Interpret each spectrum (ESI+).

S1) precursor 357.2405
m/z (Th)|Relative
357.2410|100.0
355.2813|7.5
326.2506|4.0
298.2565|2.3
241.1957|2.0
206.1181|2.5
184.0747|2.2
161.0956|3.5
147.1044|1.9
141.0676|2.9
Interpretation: Not annotated. tR 9.2 min.

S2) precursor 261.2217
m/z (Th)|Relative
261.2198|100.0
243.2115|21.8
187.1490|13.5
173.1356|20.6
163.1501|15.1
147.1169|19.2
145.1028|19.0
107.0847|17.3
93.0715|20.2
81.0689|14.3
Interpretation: Neutral losses: H2O to 243.2115. Low-mass fragments fit 147.1169 C11H15+. tR 9.2 min.

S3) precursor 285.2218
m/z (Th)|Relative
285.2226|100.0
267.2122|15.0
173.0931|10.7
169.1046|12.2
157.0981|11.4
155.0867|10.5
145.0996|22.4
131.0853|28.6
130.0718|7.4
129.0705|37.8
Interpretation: The ion is C20H29O+. This scan alone may not settle the call. tR 9.3 min.

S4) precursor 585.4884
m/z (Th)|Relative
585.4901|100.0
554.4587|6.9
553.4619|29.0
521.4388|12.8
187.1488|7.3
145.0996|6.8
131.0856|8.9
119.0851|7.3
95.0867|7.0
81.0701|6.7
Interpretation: Best ion formula, uncertain: C38H65O4+. tR 9.3 min.
Peaks: 81.0701 C6H9+; 119.0851 C9H11+; 131.0856 C10H11+; 187.1488 C14H19+; 553.4619 C37H61O3+ loss of CH4O; 585.4901 C38H65O4+ (precursor)

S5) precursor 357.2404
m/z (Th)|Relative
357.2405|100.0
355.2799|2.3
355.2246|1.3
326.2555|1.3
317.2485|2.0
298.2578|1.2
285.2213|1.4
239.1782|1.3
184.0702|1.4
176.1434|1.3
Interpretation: Not annotated. tR 9.3 min.

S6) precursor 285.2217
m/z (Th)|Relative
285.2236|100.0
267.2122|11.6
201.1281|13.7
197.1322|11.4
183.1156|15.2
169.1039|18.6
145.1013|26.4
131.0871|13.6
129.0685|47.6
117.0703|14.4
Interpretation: Neutral losses: H2O to 267.2122. Low-mass fragments fit 145.1013 C11H13+, 117.0703 C9H9+. tR 9.3 min.

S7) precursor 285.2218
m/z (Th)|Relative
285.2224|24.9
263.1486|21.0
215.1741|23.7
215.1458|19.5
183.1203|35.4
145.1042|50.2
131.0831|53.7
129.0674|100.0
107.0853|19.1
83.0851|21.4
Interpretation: The ion is C20H29O+. This scan alone may not settle the call. Much of the strong signal is not assigned to this ion. tR 9.3 min.

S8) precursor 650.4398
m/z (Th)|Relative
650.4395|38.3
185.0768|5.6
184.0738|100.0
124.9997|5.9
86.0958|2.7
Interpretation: Tentatively the lipid PC 25:1;O (C33H64NO9P, [M+H]+). tR 9.3 min.
Peaks: 124.9997 C2H6O4P+; 184.0738 C5H15NO4P+; 650.4395 C33H65NO9P+ (precursor)

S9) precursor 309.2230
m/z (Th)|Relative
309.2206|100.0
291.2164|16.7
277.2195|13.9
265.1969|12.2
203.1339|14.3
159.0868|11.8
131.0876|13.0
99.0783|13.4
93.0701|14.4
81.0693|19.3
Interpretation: Low-mass fragments fit 93.0701 C7H9+. tR 9.4 min.

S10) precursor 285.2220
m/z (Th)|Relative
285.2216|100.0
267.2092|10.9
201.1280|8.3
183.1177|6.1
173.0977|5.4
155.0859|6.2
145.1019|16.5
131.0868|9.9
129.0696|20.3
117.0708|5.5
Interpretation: The ion is C20H29O+. This scan alone may not settle the call. tR 9.4 min.

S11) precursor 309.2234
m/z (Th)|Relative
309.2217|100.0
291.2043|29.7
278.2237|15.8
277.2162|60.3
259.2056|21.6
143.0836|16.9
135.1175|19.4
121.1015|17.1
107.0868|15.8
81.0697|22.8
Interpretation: Low-mass fragments fit 121.1015 C9H13+, 81.0697 C6H9+. tR 9.4 min.

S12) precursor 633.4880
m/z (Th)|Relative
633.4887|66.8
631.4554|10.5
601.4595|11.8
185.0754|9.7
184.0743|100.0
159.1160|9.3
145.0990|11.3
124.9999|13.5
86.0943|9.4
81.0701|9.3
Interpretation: Low-mass fragments fit 81.0701 C6H9+. tR 9.4 min.

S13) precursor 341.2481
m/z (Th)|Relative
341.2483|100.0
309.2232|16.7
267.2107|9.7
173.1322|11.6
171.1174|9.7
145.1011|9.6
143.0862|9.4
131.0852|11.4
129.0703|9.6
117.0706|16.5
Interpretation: The ion is C23H33O2+. tR 9.4 min.
Peaks: 117.0706 C9H9+; 129.0703 C10H9+; 131.0852 C10H11+; 143.0862 C11H11+ loss of C12H22O2; 145.1011 C11H13+ loss of C12H20O2; 171.1174 C13H15+ loss of C10H18O2; 173.1322 C13H17+ loss of C10H16O2; 267.2107 C20H27+ loss of C3H6O2; 341.2483 C23H33O2+ (precursor)

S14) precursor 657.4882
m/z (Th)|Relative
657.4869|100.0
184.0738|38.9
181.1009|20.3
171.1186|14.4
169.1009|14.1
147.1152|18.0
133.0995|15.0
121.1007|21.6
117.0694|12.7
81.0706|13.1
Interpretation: Low-mass fragments fit 169.1009 C13H13+. tR 9.4 min.

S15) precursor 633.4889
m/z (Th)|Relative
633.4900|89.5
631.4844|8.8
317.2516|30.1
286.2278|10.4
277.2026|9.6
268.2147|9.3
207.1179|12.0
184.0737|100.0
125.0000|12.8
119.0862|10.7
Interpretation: Low-mass fragments fit 119.0862 C9H11+. tR 9.4 min.

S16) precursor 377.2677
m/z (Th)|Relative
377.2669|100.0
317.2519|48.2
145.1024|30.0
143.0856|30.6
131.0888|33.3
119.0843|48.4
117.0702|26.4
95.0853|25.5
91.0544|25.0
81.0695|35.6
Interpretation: Low-mass fragments fit 143.0856 C11H11+, 117.0702 C9H9+, 95.0853 C7H11+, 91.0544 C7H7+, 81.0695 C6H9+. Possible markers: 91.0544 (benzyl or tropylium). tR 9.4 min.

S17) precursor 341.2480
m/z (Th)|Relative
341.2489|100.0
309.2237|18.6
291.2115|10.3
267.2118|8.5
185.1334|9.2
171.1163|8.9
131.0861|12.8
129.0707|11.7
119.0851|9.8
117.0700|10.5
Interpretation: The ion is C23H33O2+. tR 9.4 min.
Peaks: 117.0700 C9H9+; 119.0851 C9H11+; 129.0707 C10H9+; 131.0861 C10H11+; 171.1163 C13H15+ loss of C10H18O2; 185.1334 C14H17+ loss of C9H16O2; 267.2118 C20H27+ loss of C3H6O2; 291.2115 C22H27+ loss of CH6O2; 341.2489 C23H33O2+ (precursor)

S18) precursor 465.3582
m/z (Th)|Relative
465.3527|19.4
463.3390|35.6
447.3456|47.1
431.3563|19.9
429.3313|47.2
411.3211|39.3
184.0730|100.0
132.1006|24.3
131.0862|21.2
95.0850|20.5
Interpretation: Low-mass fragments fit 131.0862 C10H11+, 95.0850 C7H11+. tR 9.5 min.

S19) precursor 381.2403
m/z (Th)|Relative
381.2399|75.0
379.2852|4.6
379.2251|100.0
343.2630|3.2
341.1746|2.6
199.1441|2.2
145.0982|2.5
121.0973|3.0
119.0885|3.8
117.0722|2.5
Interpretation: Best ion formula, uncertain: C23H34NaO3+. This scan alone may not settle the call. tR 9.5 min.

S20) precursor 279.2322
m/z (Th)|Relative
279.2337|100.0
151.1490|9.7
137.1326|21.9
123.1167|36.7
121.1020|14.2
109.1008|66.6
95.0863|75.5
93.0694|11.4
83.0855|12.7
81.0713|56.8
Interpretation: Likely the lipid FA 18:3 (C18H30O2, [M+H]+). tR 9.5 min.
Peaks: 83.0855 C6H11+ loss of C12H20O2; 93.0694 C7H9+ loss of C11H22O2; 95.0863 C7H11+ loss of C11H20O2; 109.1008 C8H13+ loss of C10H18O2; 121.1020 C9H13+ loss of C9H18O2; 123.1167 C9H15+ loss of C9H16O2; 137.1326 C10H17+ loss of C8H14O2; 151.1490 C11H19+ loss of C7H12O2; 279.2337 C18H31O2+ (precursor)

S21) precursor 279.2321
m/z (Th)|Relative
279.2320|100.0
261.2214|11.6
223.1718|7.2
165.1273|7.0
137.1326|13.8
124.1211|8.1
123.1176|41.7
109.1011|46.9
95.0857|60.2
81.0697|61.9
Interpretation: Likely the lipid FA 18:3 (C18H30O2, [M+H]+). tR 9.5 min.
Peaks: 81.0697 C6H9+ loss of C12H22O2; 95.0857 C7H11+ loss of C11H20O2; 109.1011 C8H13+ loss of C10H18O2; 123.1176 C9H15+ loss of C9H16O2; 137.1326 C10H17+ loss of C8H14O2; 165.1273 C11H17O+ loss of C7H14O; 261.2214 C18H29O+ loss of H2O; 279.2320 C18H31O2+ (precursor)

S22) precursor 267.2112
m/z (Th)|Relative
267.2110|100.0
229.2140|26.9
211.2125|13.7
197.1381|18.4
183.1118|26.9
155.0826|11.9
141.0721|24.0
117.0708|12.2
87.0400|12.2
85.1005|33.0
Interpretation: Best ion formula, uncertain: C20H27+. tR 9.5 min.

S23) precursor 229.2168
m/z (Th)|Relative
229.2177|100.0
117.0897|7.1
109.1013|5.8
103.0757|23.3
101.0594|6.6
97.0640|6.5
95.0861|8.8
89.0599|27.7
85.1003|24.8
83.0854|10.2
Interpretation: C14H29O2+; most likely C14H28O2 as [M+H]+. No structure assigned. Class: Fatty Acyls. tR 9.5 min.
Peaks: 83.0854 C6H11+ loss of C8H18O2; 85.1003 C6H13+ loss of C8H16O2; 95.0861 C7H11+ loss of C7H18O2; 97.0640 C6H9O+ loss of C8H20O; 101.0594 C5H9O2+ loss of C9H20; 103.0757 C5H11O2+ loss of C9H18; 109.1013 C8H13+ loss of C6H16O2; 229.2177 C14H29O2+ (precursor)

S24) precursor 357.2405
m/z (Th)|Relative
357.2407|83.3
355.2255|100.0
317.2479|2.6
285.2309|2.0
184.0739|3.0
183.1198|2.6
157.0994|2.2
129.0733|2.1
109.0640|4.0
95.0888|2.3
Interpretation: Best ion formula, uncertain: C21H34NaO3+. This scan alone may not settle the call. tR 9.5 min.

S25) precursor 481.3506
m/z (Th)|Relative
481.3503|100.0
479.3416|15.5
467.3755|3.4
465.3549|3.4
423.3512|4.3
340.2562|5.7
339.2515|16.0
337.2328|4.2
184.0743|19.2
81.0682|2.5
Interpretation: No annotation. tR 9.5 min.

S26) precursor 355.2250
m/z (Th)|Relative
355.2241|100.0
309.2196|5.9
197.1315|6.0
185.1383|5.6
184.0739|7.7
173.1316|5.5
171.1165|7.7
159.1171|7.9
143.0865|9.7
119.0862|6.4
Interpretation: Neutral losses: CH2O2 to 309.2196. Low-mass fragments fit 171.1165 C13H15+, 159.1171 C12H15+, 119.0862 C9H11+. tR 9.6 min.

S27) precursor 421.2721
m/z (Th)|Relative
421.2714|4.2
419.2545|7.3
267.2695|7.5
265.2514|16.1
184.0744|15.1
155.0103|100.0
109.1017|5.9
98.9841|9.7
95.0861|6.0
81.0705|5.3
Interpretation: Best ion formula, uncertain: C21H42O6P+. tR 9.6 min.
Peaks: 81.0705 C6H9+; 95.0861 C7H11+; 98.9841 H4O4P+; 109.1017 C8H13+; 155.0103 C3H8O5P+; 421.2714 C21H42O6P+ (precursor)

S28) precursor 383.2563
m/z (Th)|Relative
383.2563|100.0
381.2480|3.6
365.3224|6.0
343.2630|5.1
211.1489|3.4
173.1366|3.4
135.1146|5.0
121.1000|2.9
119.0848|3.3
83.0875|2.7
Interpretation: Best ion formula, uncertain: C23H36NaO3+. This scan alone may not settle the call. tR 9.6 min.

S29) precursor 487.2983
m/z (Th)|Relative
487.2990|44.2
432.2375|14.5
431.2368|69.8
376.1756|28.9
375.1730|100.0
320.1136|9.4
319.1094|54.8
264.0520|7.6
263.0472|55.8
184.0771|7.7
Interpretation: Tentatively CC(C)(C)c1cc2c(c(C(C)(C)C)c1)OP(=O)(O)Oc1c(cc(C(C)(C)C)cc1C(C)(C)C)C2 (C29H43O4P, [M+H]+). Class: Organic phosphoric acids and derivatives. tR 9.6 min.
Peaks: 263.0472 C13H12O4P+; 319.1094 C17H20O4P+ loss of C12H24; 375.1730 C21H28O4P+ loss of C8H16; 487.2990 C29H44O4P+ (precursor)
Possible structures for C29H43O4P [M+H]+ (probability): 0.55 CC(C)(C)c1cc2c(c(C(C)(C)C)c1)OP(=O)(O)Oc1c(cc(C(C)(C)C)cc1C(C)(C)C)C2; 0.03 COP1(=O)Oc2c(cc(C(C)(C)C)cc2C(C)(C)C)-c2cc(C(C)(C)C)cc(C(C)(C)C)c2O1; 0.03 CC(C)(C)c1cc(C(C)(C)C)c2cc1Cc1cc(c(C(C)(C)C)cc1C(C)(C)C)OP(=O)(O)O2; 0.39 not listed

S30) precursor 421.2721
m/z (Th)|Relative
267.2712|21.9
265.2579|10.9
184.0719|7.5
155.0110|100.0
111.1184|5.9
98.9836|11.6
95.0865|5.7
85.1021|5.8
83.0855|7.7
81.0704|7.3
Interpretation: Low-mass fragments fit 83.0855 C6H11+, 81.0704 C6H9+. Ranked ion formulas (unconfirmed): C21H42O6P+ (39% of fragment height). tR 9.6 min.

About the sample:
Sample origin: Homo sapiens
MS platform: maXis 4G
Preparation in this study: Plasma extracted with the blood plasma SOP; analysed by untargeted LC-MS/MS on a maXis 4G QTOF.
Material: blood plasma
Clinical group: healthy
Title: Nobel twin study blood plasma
Tags: blood, serum, twins, NAFLD, Cirrhosis
Repository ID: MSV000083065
